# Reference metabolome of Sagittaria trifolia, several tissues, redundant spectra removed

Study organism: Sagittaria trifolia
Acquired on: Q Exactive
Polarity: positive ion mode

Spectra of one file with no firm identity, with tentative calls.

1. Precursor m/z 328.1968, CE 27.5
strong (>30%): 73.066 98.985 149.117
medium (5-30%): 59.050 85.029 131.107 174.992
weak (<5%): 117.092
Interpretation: Ion C13H30NO8+, likely [M+NH4]+ of C13H26O8; structure open. Estimated probability 0.99.

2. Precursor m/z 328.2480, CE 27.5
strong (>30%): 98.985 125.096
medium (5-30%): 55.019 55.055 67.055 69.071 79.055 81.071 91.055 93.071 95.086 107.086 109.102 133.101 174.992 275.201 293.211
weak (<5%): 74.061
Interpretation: Losses from the precursor: H2O + NH3 to 293.211. Composition C18H34NO4+; not identified further. Some main peaks are unassigned, so the spectrum may be mixed.

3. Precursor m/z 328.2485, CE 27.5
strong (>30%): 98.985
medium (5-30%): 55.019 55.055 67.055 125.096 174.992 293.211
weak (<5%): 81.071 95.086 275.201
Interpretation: Ion C18H34NO4+, likely [M+NH4]+ of C18H30O4; structure open. Some main peaks are unassigned, so the spectrum may be mixed.

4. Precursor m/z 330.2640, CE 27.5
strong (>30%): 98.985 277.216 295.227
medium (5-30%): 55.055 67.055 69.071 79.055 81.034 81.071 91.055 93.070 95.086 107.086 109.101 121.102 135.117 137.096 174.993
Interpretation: Losses from the precursor: H2O + NH3 to 295.227. Ion C18H36NO4+, likely [M+NH4]+ of C18H32O4; structure open. Estimated probability 0.96.

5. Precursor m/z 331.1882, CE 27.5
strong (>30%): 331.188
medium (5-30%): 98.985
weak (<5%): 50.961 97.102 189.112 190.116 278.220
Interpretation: Ion C18H28NaO4+, likely [M+Na]+ of C18H28O4; structure open. Estimated probability 0.74.

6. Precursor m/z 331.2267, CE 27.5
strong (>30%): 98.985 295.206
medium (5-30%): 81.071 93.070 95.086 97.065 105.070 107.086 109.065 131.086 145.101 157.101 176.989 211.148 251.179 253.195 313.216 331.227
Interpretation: Losses from the precursor: H2O to 313.216, 2 H2O to 295.206. Ion C21H31O3+, likely [M+H]+ of C21H30O3; structure open. Class: Steroids and steroid derivatives. Estimated probability 0.96.

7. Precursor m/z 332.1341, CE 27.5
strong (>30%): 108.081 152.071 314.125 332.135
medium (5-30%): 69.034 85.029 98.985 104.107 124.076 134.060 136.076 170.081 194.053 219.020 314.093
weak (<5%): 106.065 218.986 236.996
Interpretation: Losses from the precursor: H2O to 314.125, C6H12O6 to 152.071. Tentatively Pyridoxine + O-Hex, Cc1ncc(COC2OC(CO)C(O)C(O)C2O)c(CO)c1O or a related isomer (C14H21NO8, [M+H]+). Estimated probability 0.66.
Structure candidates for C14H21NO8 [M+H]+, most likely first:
Pyridoxine + O-Hex, Cc1ncc(COC2OC(CO)C(O)C(O)C2O)c(CO)c1O 24%
Cc1ncc(COCC2OC(O)C(O)C(O)C2O)c(CO)c1O 6%
Cc1ncc(COC2(CO)OC(CO)C(O)C2O)c(CO)c1O 4%
none of these 66%

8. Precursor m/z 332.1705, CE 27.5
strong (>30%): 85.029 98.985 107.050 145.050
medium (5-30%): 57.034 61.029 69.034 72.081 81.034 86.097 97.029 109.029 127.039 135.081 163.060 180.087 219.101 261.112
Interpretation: Tentatively OCCCc1ccc(OC2OC(CO)C(O)C(O)C2O)cc1 or a related isomer (C15H22O7, [M+NH4]+). Estimated probability 0.52.
Structure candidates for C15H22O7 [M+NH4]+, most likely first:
OCCCc1ccc(OC2OC(CO)C(O)C(O)C2O)cc1 23%
OCC1OC(OCCCc2ccc(O)cc2)C(O)C(O)C1O 4%
none of these 73%

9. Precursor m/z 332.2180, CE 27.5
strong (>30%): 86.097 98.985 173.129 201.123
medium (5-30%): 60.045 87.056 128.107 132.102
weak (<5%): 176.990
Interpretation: Tentatively Ser-Ile-Leu, CCC(C)C(NC(=O)C(N)CO)C(=O)NC(CC(C)C)C(=O)O or a related isomer (C15H29N3O5, [M+H]+). Class: Carboxylic acids and derivatives. Estimated probability 0.51.
Structure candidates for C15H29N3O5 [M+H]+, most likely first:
Ser-Ile-Ile, CCC(C)C(NC(=O)C(NC(=O)C(N)CO)C(C)CC)C(=O)O 16%
Ser-Ile-Leu, CCC(C)C(NC(=O)C(N)CO)C(=O)NC(CC(C)C)C(=O)O 10%
Ser-Leu-Leu, CC(C)CC(NC(=O)C(CC(C)C)NC(=O)C(N)CO)C(=O)O 4%
Ser-Leu-Ile, CCC(C)C(NC(=O)C(CC(C)C)NC(=O)C(N)CO)C(=O)O 4%
none of these 66%

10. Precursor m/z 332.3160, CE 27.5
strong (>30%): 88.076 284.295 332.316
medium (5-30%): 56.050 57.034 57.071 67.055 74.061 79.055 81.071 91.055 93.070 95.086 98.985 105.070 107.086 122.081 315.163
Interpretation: Best ion formula, uncertain: C19H42NO3+. Estimated probability 0.88.
Structure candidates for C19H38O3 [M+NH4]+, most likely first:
methyl (9R)-9-hydroxyoctadecanoate, CCCCCCCCCC(O)CCCCCCCC(=O)OC 4%
Methyl 12-hydroxyoctadecanoate, CCCCCCC(O)CCCCCCCCCCC(=O)OC 4%
methyl 10-hydroxyoctadecanoate, CCCCCCCCC(O)CCCCCCCCC(=O)OC 3%
none of these 89%

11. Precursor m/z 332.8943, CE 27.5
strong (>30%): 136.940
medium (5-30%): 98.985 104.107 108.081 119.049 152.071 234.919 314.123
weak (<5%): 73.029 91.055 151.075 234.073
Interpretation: Fragments with one fitting formula: 108.081 C7H10N+, 104.107 C5H14NO+.

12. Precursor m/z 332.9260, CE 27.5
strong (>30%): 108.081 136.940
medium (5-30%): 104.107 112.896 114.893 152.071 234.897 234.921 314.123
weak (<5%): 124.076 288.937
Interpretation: Fragments with one fitting formula: 108.081 C7H10N+, 104.107 C5H14NO+.

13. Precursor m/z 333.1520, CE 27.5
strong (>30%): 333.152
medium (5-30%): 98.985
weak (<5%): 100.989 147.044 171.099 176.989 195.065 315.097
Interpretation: Losses from the precursor: C6H10O5 to 171.099. Formula candidates: C13H26NaO8+ 0.30.

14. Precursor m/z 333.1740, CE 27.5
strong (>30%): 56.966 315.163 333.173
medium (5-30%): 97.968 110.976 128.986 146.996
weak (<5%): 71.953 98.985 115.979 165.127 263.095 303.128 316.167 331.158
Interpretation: Likely calcium adduct ion: CaC18H29O3+. Estimated probability 0.52.

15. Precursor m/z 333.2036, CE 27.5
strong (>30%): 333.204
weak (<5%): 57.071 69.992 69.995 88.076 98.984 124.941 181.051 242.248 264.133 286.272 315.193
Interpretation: Losses from the precursor: H2O to 315.193. Fragments with one fitting formula: 88.076 C4H10NO+.

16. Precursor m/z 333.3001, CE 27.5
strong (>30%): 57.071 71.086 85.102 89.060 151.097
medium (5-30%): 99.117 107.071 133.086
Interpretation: Tentatively 2-[2-(2-tridecoxyethoxy)ethoxy]ethanol, CCCCCCCCCCCCCOCCOCCOCCO or a related isomer (C19H40O4, [M+H]+). Class: Organooxygen compounds. Estimated probability 0.64.
Structure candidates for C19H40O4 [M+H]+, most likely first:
2-[2-(2-tridecoxyethoxy)ethoxy]ethanol, CCCCCCCCCCCCCOCCOCCOCCO 64%
2-[2-[2-(11-methyldodecoxy)ethoxy]ethoxy]ethanol, CC(C)CCCCCCCCCCOCCOCCOCCO 4%
none of these 32%

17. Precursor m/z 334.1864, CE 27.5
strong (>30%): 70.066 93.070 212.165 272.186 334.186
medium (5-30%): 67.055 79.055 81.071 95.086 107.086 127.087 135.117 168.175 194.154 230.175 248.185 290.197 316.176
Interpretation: Losses from the precursor: H2O to 316.176, CO2 to 290.197, C3H2O3 to 248.185. Best ion formula, uncertain: C15H28NO7+. Estimated probability 0.59.

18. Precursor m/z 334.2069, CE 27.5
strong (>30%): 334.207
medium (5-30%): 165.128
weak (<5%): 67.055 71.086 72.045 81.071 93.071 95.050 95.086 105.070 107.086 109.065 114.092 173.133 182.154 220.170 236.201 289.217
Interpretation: Fragments with one fitting formula: 114.092 C6H12NO+, 109.065 C7H9O+, 95.086 C7H11+.

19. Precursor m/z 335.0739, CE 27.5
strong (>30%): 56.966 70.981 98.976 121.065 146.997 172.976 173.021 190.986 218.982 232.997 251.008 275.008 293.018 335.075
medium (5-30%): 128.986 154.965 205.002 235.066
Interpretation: Likely calcium adduct ion: CaC7H21NO11+. Estimated probability 0.64.

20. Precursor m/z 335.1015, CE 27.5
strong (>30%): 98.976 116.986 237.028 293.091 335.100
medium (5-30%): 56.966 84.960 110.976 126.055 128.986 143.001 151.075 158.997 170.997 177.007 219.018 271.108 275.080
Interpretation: Likely calcium adduct ion: CaC12H23O8+. Estimated probability 0.69.

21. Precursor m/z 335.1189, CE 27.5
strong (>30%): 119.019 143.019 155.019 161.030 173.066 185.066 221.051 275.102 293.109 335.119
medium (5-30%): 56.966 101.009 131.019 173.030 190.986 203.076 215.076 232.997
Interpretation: Losses from the precursor: C2H2O to 293.109, C5H8O4 to 203.076, C6H10O5 to 173.066.

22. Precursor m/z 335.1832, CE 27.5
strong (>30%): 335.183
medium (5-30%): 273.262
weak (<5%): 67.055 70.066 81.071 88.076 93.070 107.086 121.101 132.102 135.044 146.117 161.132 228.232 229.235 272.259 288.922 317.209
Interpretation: Fragments with one fitting formula: 161.132 C12H17+, 132.102 C6H14NO2+, 121.101 C9H13+.

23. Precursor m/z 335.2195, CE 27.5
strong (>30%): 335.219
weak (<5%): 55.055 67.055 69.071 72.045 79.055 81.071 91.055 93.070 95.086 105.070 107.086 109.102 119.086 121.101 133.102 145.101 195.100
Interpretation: Ion C18H32NaO4+, likely [M+Na]+ of C18H32O4; structure open. Estimated probability 0.75.

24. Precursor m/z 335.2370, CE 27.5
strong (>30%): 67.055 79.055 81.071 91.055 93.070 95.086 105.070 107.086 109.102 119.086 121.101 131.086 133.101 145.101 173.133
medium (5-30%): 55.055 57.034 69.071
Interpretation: Fragments with one fitting formula: 95.086 C7H11+, 93.070 C7H9+, 81.071 C6H9+.

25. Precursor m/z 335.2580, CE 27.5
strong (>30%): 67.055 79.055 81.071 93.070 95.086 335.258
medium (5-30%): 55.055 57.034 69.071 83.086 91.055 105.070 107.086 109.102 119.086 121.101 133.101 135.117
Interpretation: A weak lead: MG 18:3, C21H36O4, [M+H-H2O]+. Estimated probability 0.60.
